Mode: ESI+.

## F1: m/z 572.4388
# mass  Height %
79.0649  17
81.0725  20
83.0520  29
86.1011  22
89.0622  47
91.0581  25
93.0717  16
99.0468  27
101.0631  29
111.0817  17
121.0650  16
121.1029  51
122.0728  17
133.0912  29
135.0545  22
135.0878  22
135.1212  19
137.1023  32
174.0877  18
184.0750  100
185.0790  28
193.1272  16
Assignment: Not annotated. Observed at 2.8 min.

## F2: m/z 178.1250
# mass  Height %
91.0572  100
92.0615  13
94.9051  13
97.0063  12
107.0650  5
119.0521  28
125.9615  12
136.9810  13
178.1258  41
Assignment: Tentative formulas, best first: C8H20NOS+ (54% of fragment height). Losses from the precursor: C3H9N to 119.0521. Observed at 3.5 min.

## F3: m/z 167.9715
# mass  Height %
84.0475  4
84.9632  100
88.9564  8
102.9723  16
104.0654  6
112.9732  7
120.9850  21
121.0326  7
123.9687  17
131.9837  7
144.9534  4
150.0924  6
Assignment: Likely calcium adduct ion: CaC5H4O4+. (p = 0.85). Observed at 0.4 min.

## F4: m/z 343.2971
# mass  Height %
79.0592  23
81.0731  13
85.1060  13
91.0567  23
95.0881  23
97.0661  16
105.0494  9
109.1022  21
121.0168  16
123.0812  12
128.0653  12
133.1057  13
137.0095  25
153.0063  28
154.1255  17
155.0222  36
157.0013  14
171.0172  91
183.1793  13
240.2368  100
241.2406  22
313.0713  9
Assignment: Tentative composition C19H39N2O3+. Much of the strong signal is not assigned to this ion. Observed at 2.6 min.

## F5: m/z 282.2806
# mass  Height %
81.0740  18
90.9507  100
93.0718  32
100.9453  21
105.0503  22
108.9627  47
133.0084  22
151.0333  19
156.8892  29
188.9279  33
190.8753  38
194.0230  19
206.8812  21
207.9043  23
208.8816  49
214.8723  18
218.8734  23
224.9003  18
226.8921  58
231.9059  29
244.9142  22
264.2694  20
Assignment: Losses from the precursor: H2O to 264.2694. Observed at 9.6 min.

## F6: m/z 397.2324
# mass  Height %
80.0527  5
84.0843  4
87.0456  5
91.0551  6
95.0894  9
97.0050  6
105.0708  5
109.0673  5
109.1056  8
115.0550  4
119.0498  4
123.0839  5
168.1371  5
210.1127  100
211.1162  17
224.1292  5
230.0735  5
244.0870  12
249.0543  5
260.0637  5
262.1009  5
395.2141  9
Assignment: Tentative composition C18H34N2NaO6+. Another ion of the same compound would help confirm this. (p = 0.84). Observed at 2.3 min.
Fragment ions: 224.1292 C12H18NO3+; 119.0498 C8H7O+; 115.0550 C9H7+; 105.0708 C8H9+; 91.0551 C7H7+; 87.0456 C4H7O2+

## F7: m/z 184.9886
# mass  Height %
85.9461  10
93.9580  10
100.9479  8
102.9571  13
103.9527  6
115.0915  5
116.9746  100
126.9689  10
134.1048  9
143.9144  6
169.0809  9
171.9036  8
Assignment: Likely inorganic or metal-containing ion. A better scan would help confirm this. (p = 0.65). Observed at 5.2 min.

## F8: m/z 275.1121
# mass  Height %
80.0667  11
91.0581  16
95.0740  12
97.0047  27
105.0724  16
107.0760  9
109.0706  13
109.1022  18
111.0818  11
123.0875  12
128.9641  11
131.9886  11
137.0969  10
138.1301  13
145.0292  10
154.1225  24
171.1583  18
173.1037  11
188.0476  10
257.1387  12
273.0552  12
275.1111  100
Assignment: Unknown. Observed at 2.3 min.

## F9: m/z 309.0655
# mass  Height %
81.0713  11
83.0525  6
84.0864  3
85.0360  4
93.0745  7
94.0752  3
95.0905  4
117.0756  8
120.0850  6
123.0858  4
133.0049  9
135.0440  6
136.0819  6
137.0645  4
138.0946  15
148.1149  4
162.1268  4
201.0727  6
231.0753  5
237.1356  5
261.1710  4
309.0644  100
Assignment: Tentative composition C9H20NaO6P2+. Another ion of the same compound would help confirm this. Observed at 2.3 min.

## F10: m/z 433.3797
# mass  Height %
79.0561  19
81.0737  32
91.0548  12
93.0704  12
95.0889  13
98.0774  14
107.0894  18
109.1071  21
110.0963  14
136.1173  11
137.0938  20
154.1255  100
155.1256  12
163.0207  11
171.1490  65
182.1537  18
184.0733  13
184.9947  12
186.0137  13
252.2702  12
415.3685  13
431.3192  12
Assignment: Losses from the precursor: H2O to 415.3685. Observed at 3.4 min.

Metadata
MS platform: maXis
Run type: blank
Title: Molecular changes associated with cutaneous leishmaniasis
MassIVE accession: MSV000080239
